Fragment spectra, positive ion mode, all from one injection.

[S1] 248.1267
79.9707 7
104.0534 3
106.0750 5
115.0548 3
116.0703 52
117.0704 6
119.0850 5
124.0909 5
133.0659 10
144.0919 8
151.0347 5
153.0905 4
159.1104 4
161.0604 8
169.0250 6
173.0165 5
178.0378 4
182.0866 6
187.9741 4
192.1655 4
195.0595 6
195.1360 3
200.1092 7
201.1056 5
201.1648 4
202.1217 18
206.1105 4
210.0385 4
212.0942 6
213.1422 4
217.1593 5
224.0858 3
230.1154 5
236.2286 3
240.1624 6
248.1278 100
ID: Likely formula C14H17NO3 ([M+H]+, ion C14H18NO3+). (p = 0.70). Elutes at 223 s.
Peaks: m/z 248.1278 C14H18NO3+ (precursor); m/z 230.1154 C14H16NO2+; m/z 202.1217 C13H16NO+; m/z 161.0604 C10H9O2+; m/z 153.0905 C9H13O2+; m/z 133.0659 C9H9O+; m/z 119.0850 C9H11+; m/z 117.0704 C9H9+; m/z 116.0703 C5H10NO2+; m/z 115.0548 C9H7+

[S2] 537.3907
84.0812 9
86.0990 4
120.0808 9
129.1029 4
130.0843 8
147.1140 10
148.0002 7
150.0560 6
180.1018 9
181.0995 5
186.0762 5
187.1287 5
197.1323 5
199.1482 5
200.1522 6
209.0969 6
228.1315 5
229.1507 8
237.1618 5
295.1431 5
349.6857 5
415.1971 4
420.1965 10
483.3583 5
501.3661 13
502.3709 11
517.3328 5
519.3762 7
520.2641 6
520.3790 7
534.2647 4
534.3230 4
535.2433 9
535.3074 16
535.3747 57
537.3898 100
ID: Composition C30H53N2O6+; not identified further. This scan alone may not settle the call. (p = 0.97). Elutes at 229 s.
Peaks: m/z 537.3898 C30H53N2O6+ (precursor); m/z 519.3762 C30H51N2O5+; m/z 501.3661 C30H49N2O4+; m/z 483.3583 C30H47N2O3+; m/z 295.1431 C18H19N2O2+; m/z 237.1618 C18H21+; m/z 209.0969 C15H13O+; m/z 199.1482 C15H19+; m/z 197.1323 C15H17+; m/z 186.0762 C8H12NO4+; m/z 181.0995 C14H13+; m/z 180.1018 C10H14NO2+; m/z 150.0560 C8H8NO2+; m/z 147.1140 C6H15N2O2+; m/z 130.0843 C6H12NO2+; m/z 129.1029 C6H13N2O+; m/z 120.0808 C8H10N+; m/z 84.0812 C5H10N+
Possible structures for C30H52N2O6 [M+H]+ (probability): Lys-CA, CC(CCC(=O)NC(CCCCN)C(=O)O)C1CCC2C3C(O)CC4CC(O)CCC4(C)C3CC(O)C12C 0.05; CC(CCC(=O)NCCCCC(N)C(=O)O)C1CCC2C3C(O)C(O)C4CC(O)CCC4(C)C3CCC12C (in silico) 0.03; CC(CCC(=O)NC(CCCCN)C(=O)O)C1CCC2C3CCC4CC(O)CCC4(C)C3C(O)C(O)C12C (in silico) 0.03; not listed 0.89

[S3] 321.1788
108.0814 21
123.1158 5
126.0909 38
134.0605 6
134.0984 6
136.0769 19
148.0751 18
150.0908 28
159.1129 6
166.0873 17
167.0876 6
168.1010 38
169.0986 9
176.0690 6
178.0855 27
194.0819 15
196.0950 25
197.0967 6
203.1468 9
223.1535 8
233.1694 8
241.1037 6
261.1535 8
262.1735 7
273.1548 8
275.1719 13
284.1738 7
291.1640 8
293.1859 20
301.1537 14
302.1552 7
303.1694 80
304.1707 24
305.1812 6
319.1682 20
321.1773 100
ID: Ion formula probably C17H25N2O4+. (p = 0.63). Elutes at 223 s.
Peaks: m/z 321.1773 C17H25N2O4+ (precursor); m/z 303.1694 C17H23N2O3+; m/z 293.1859 C16H25N2O3+; m/z 275.1719 C16H23N2O2+; m/z 196.0950 C10H14NO3+; m/z 194.0819 C10H12NO3+; m/z 178.0855 C10H12NO2+; m/z 176.0690 C10H10NO2+; m/z 169.0986 C13H13+; m/z 168.1010 C9H14NO2+; m/z 166.0873 C9H12NO2+; m/z 159.1129 C7H15N2O2+; m/z 150.0908 C9H12NO+; m/z 148.0751 C9H10NO+; m/z 136.0769 C8H10NO+; m/z 134.0605 C8H8NO+; m/z 126.0909 C7H12NO+; m/z 123.1158 C9H15+; m/z 108.0814 C7H10N+

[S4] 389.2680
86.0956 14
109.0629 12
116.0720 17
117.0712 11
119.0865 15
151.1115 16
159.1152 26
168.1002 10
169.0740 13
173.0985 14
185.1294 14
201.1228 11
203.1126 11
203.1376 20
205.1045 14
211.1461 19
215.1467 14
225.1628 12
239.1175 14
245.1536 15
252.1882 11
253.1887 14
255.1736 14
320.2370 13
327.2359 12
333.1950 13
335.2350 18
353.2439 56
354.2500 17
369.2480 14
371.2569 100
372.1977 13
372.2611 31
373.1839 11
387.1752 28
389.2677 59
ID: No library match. No formula scored well. Neutral losses: H2O to 371.2569, 3 H2O to 335.2350. Fragments with one fitting formula: 86.0956 C5H12N+. Elutes at 226 s.

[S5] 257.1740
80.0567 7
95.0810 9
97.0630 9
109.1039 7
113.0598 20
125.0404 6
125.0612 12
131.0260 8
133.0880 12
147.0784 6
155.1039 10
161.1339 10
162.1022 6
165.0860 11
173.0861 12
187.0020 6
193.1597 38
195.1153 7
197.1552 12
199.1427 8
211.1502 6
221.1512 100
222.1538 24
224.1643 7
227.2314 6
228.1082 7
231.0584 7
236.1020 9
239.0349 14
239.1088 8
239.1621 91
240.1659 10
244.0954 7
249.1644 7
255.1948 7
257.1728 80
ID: Ion formula probably C14H25O4+. This scan alone may not settle the call. (p = 0.80). Elutes at 228 s.
Peaks: m/z 257.1728 C14H25O4+ (precursor); m/z 239.1621 C14H23O3+; m/z 221.1512 C14H21O2+; m/z 193.1597 C13H21O+; m/z 113.0598 C6H9O2+; m/z 97.0630 C6H9O+

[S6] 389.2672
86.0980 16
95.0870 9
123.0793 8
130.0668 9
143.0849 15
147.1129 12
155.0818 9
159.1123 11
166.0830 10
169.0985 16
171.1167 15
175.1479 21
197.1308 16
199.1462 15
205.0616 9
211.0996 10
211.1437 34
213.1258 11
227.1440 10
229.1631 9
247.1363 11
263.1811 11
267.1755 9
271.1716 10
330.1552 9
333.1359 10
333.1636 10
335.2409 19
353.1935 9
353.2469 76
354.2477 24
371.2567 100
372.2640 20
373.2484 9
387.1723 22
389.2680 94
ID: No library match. No formula scored well. Neutral losses: H2O to 371.2567, 2 H2O to 353.2469. Elutes at 224 s.

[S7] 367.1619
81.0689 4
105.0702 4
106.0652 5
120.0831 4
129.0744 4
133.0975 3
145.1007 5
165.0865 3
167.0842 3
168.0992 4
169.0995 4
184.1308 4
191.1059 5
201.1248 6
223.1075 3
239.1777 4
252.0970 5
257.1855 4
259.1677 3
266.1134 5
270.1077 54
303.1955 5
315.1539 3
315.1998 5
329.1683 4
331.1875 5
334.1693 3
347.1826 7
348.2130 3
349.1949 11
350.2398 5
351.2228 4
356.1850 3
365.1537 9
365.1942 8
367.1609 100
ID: Likely formula C19H24N2O4 ([M+Na]+, ion C19H24N2NaO4+). This scan alone may not settle the call. (p = 0.71). Elutes at 227 s.
Peaks: m/z 367.1609 C19H24N2NaO4+ (precursor); m/z 270.1077 C14H17NNaO3+; m/z 252.0970 C14H15NNaO2+; m/z 191.1059 C12H15O2+; m/z 145.1007 C11H13+; m/z 106.0652 C7H8N+; m/z 105.0702 C8H9+

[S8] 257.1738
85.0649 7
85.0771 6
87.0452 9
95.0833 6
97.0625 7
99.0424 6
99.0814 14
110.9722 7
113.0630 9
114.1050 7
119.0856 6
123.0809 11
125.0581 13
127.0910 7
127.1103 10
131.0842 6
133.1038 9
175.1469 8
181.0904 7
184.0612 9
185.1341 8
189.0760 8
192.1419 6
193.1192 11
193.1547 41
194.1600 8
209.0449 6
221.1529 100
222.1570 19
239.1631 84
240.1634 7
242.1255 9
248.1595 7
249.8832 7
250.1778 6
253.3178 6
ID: Likely formula C14H24O4 ([M+H]+, ion C14H25O4+). (p = 0.83). Elutes at 227 s.
Peaks: m/z 239.1631 C14H23O3+; m/z 221.1529 C14H21O2+; m/z 193.1192 C12H17O2+; m/z 175.1469 C13H19+; m/z 131.0842 C10H11+; m/z 127.1103 C8H15O+; m/z 125.0581 C7H9O2+; m/z 123.0809 C8H11O+; m/z 119.0856 C9H11+; m/z 99.0814 C6H11O+; m/z 99.0424 C5H7O2+; m/z 97.0625 C6H9O+; m/z 95.0833 C7H11+; m/z 87.0452 C4H7O2+; m/z 85.0649 C5H9O+

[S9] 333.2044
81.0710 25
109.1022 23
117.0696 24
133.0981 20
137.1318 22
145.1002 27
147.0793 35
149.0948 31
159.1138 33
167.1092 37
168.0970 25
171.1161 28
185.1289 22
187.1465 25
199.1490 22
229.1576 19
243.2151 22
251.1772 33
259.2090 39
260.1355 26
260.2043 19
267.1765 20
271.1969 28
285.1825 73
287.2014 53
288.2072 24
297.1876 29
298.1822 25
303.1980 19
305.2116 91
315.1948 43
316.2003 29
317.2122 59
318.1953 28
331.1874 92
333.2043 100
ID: Composition C20H29O4+; not identified further. (p = 0.98). Elutes at 228 s.
Peaks: m/z 333.2043 C20H29O4+ (precursor); m/z 315.1948 C20H27O3+; m/z 305.2116 C19H29O3+; m/z 287.2014 C19H27O2+; m/z 285.1825 C19H25O2+; m/z 251.1772 C19H23+; m/z 229.1576 C16H21O+; m/z 199.1490 C15H19+; m/z 187.1465 C14H19+; m/z 171.1161 C13H15+; m/z 149.0948 C10H13O+; m/z 147.0793 C10H11O+; m/z 145.1002 C11H13+; m/z 137.1318 C10H17+; m/z 117.0696 C9H9+; m/z 109.1022 C8H13+; m/z 81.0710 C6H9+

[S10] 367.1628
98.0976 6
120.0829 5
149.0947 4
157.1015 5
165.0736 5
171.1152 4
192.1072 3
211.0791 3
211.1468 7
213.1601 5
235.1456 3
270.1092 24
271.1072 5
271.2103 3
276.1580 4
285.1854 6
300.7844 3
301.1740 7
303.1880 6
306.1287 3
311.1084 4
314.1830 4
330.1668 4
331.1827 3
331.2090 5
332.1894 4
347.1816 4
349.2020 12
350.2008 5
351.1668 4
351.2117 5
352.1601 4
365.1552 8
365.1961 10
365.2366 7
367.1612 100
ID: Ion formula probably C19H24N2NaO4+. This scan alone may not settle the call. Elutes at 228 s.

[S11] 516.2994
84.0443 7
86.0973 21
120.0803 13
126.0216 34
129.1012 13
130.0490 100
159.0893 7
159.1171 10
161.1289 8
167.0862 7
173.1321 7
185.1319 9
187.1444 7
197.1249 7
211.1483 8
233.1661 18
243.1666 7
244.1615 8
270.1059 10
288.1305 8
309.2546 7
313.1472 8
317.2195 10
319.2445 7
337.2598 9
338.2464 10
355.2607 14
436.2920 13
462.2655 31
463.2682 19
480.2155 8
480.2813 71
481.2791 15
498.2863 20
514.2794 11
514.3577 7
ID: Ion formula probably C26H46NO7S+. Likely class: Steroids and steroid derivatives. (p = 0.83). Elutes at 229 s.
Peaks: m/z 498.2863 C26H44NO6S+; m/z 480.2813 C26H42NO5S+; m/z 463.2682 C23H43O7S+; m/z 462.2655 C26H40NO4S+; m/z 313.1472 C16H25O4S+; m/z 309.2546 C23H33+; m/z 185.1319 C14H17+; m/z 173.1321 C13H17+; m/z 159.1171 C12H15+; m/z 130.0490 C5H8NO3+; m/z 126.0216 C2H8NO3S+; m/z 120.0803 C8H10N+; m/z 86.0973 C5H12N+; m/z 84.0443 C4H6NO+

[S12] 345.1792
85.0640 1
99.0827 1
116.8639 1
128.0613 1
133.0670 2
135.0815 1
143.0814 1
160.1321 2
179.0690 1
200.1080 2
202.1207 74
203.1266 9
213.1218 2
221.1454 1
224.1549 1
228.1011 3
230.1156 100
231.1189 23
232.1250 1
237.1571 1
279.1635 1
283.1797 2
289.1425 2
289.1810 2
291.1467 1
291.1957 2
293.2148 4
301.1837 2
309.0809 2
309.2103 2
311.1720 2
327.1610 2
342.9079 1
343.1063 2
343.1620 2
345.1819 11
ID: Likely formula C19H24N2O4 ([M+H]+, ion C19H25N2O4+). (p = 0.73). Elutes at 227 s.
Peaks: m/z 345.1819 C19H25N2O4+ (precursor); m/z 230.1156 C14H16NO2+; m/z 202.1207 C13H16NO+
Possible structures for C19H24N2O4 [M+H]+ (probability): CC(C)C(NC(=O)C=Cc1ccccc1)C(=O)N1CCCC1C(=O)O 0.16; O=C(O)C1CCCN1C(=O)C1CCCN1C(=O)CCc1ccccc1 (in silico) 0.07; not listed 0.77

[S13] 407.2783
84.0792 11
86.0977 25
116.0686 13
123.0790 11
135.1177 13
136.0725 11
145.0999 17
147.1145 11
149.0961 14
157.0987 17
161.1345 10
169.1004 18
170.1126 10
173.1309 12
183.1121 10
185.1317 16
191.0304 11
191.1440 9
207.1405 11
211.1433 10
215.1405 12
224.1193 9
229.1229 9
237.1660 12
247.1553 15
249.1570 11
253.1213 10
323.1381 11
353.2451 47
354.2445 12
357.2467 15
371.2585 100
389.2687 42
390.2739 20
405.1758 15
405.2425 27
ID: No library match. No formula scored well. Neutral losses: H2O to 389.2687, 2 H2O to 371.2585, 3 H2O to 353.2451. Fragments with one fitting formula: 135.1177 C10H15+, 116.0686 C5H10NO2+, 86.0977 C5H12N+, 84.0792 C5H10N+. Possible markers: 86.0977 (leucine or isoleucine immonium). Elutes at 227 s.

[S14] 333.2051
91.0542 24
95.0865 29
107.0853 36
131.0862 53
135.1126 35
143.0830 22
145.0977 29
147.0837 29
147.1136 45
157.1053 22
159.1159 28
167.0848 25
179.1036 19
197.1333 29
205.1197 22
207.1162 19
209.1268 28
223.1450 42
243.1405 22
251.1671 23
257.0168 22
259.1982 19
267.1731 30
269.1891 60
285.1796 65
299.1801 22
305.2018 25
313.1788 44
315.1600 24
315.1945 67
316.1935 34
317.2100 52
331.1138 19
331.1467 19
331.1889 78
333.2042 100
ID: Likely formula C20H28O4 ([M+H]+, ion C20H29O4+). Elutes at 227 s.

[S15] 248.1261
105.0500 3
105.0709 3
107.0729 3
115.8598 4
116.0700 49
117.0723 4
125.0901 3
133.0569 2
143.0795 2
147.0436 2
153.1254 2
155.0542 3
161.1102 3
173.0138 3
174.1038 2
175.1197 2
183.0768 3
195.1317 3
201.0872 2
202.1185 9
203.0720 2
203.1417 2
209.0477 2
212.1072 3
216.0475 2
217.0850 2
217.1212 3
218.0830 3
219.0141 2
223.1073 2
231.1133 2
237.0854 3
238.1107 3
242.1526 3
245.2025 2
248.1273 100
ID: Likely formula C14H17NO3 ([M+H]+, ion C14H18NO3+). Likely class: Carboxylic acids and derivatives. (p = 0.83). Elutes at 224 s.
Peaks: m/z 248.1273 C14H18NO3+ (precursor); m/z 217.0850 C13H13O3+; m/z 212.1072 C14H14NO+; m/z 147.0436 C9H7O2+; m/z 116.0700 C5H10NO2+; m/z 105.0709 C8H9+
Possible structures for C14H17NO3 [M+H]+ (probability): 1-(3-phenylpropanoyl)pyrrolidine-2-carboxylic acid, O=C(O)C1CCCN1C(=O)CCc1ccccc1 0.41; not listed 0.59

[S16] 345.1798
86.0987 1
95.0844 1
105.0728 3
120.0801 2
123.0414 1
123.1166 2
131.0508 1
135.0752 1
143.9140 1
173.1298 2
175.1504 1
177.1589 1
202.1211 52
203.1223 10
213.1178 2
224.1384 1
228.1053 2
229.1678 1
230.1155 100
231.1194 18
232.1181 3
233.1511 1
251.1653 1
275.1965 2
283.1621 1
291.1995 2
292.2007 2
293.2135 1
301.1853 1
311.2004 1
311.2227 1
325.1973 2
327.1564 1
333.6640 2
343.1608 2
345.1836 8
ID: Likely formula C19H24N2O4 ([M+H]+, ion C19H25N2O4+). (p = 0.73). Elutes at 226 s.
Peaks: m/z 230.1155 C14H16NO2+; m/z 202.1211 C13H16NO+
Possible structures for C19H24N2O4 [M+H]+ (probability): CC(C)C(NC(=O)C=Cc1ccccc1)C(=O)N1CCCC1C(=O)O 0.16; O=C(O)C1CCCN1C(=O)C1CCCN1C(=O)CCc1ccccc1 (in silico) 0.07; not listed 0.77

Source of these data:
Sample origin: Mus musculus
Instrument: maXis
Preparation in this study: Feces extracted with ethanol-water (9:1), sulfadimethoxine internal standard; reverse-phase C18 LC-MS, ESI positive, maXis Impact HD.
Time: 5 months
Extract: ethanol-water (9:1)
Treatment: high-fat diet
Material: feces
Antibiotics: none
Genotype: Iga knockout
Health: FVB, NASH driven HCC, no IgA
Method: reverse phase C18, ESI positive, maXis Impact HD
Strain: FVB
Data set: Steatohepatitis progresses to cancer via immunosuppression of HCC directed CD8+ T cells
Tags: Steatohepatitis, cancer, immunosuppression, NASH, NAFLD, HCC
